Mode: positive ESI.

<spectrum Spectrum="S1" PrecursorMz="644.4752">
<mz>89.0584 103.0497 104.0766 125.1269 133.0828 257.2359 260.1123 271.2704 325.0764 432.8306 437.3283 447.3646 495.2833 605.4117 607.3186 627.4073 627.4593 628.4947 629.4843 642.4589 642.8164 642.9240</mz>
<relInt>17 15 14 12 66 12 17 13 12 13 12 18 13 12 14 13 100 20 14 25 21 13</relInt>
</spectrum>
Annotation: Fragments with one fitting formula: 89.0584 C4H9O2+. No confident formula. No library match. tR 397 s.

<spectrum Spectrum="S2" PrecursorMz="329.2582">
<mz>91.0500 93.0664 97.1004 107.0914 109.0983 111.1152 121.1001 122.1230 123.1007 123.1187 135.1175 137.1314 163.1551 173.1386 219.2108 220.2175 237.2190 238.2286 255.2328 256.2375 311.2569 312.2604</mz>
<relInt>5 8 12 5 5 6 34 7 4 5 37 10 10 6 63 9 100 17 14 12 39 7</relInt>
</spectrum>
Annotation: Fragments with one fitting formula: 163.1551 C6H19N4O+, 135.1175 C10H15+, 111.1152 C8H15+, 97.1004 C7H13+. No confident formula. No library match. tR 406 s.

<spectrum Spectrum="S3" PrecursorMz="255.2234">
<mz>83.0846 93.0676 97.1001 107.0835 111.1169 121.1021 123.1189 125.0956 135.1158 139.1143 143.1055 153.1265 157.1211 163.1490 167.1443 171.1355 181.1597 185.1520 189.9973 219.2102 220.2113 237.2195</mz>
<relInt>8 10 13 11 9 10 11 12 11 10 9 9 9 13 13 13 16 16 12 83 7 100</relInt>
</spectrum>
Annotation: No confident formula. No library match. tR 431 s.

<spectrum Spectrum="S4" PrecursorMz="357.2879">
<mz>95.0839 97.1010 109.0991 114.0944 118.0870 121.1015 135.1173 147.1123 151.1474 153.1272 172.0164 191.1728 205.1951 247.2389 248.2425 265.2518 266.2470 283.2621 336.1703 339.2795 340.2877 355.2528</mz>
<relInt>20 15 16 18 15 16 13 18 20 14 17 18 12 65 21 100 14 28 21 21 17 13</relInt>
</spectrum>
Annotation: Precursor loses H2O to 339.2795. Ranked ion formulas (unconfirmed): C18H37N4O3+ 0.51. Top candidate: [M+H]+ of C18H36N4O3. Under C18H37N4O3+: fragments: 339.2795 C18H35N4O2+, 266.2470 C17H32NO+, 247.2389 C13H31N2O2+, 205.1951 C15H25+, 153.1272 C10H17O+, 151.1474 C11H19+, 147.1123 C6H15N2O2+, 135.1173 C10H15+, 121.1015 C9H13+, 118.0870 C5H12NO2+, 97.1010 C7H13+, 95.0839 C7H11+. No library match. tR 442 s.

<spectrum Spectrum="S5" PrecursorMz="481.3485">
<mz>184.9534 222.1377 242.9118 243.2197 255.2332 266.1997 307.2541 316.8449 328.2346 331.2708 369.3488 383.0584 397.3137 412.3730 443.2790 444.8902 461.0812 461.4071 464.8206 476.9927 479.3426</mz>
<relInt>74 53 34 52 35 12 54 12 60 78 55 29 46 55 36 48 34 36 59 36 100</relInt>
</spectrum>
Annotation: Tentative composition C26H50NaO6+. This ion alone may not settle the call. tR 457 s.

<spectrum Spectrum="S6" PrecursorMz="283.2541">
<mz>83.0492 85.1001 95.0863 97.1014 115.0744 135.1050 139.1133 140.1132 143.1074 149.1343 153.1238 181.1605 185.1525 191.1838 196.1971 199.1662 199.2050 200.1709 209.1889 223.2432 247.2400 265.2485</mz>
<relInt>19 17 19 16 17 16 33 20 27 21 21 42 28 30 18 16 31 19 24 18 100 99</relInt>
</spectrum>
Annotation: No confident formula. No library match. tR 463 s.

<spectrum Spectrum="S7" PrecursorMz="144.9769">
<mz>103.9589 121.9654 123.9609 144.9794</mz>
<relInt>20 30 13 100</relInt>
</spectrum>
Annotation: Likely inorganic or metal-containing ion. This scan alone may not settle the call. Confidence 0.78. tR 509 s.

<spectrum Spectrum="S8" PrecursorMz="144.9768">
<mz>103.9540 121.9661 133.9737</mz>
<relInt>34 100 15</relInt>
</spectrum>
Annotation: Likely inorganic or metal-containing ion. This scan alone may not settle the call. Confidence 0.77. tR 547 s.

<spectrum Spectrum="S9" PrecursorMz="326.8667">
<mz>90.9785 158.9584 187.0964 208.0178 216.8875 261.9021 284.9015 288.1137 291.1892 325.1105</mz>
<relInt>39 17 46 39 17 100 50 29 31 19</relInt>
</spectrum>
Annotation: Likely inorganic or metal-containing ion. This scan alone may not settle the call. Confidence 0.57. tR 560 s.

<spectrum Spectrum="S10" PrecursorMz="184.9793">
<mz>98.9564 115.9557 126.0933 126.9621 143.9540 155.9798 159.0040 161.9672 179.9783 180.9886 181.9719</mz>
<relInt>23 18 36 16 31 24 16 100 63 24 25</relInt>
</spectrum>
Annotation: Likely inorganic or metal-containing ion. This scan alone may not settle the call. Confidence 0.75. tR 570 s.

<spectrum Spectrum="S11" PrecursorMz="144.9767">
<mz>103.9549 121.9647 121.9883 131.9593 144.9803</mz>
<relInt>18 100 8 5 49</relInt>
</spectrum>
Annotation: Likely inorganic or metal-containing ion. Confidence 0.80. tR 581 s.

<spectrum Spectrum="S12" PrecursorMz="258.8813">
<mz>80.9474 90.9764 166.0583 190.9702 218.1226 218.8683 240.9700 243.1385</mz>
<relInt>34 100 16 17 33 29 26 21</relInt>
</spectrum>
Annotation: Likely inorganic or metal-containing ion. This scan alone may not settle the call. Confidence 0.75. tR 584 s.

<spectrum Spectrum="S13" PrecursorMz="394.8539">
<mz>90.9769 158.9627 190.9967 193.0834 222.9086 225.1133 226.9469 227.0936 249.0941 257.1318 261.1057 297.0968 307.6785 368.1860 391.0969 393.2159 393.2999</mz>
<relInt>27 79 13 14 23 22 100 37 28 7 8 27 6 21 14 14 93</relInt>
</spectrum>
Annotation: Likely inorganic or metal-containing ion. This scan alone may not settle the call. Confidence 0.74. tR 586 s.

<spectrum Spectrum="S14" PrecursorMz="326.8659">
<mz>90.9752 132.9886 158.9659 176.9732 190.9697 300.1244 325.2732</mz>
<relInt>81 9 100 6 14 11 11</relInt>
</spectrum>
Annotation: Likely inorganic or metal-containing ion. This scan alone may not settle the call. Confidence 0.78. tR 595 s.

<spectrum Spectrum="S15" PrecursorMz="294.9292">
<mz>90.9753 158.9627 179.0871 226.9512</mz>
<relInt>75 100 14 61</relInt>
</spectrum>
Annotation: Likely inorganic or metal-containing ion. Confidence 0.80. tR 596 s.

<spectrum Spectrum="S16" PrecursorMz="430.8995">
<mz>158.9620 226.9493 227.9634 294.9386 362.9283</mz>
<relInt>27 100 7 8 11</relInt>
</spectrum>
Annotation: Likely inorganic or metal-containing ion. Confidence 0.80. tR 597 s.

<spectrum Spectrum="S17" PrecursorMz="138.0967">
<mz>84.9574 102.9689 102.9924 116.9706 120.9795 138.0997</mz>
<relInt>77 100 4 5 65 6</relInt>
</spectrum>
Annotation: Likely inorganic or metal-containing ion. Confidence 0.80. tR 599 s.

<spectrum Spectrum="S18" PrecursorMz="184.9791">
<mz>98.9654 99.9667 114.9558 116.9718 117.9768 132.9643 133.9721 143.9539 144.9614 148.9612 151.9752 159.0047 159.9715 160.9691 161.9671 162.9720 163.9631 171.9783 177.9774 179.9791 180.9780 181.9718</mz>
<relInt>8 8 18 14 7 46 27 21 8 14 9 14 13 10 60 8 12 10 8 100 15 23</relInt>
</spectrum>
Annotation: Likely inorganic or metal-containing ion. Confidence 0.80. tR 600 s.

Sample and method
Organism: Homo sapiens
Instrument: maXis
Preparation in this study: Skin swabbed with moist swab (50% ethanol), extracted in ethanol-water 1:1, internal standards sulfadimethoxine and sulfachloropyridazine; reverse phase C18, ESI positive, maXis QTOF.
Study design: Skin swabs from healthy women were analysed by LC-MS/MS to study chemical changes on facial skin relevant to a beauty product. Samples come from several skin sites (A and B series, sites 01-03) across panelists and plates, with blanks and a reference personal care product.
Method: C18 reverse phase, ESI positive, maXis
Material: facial skin swab
Clinical group: healthy
Extract: ethanol-water 1:1
Dataset: Shiseido skin samples
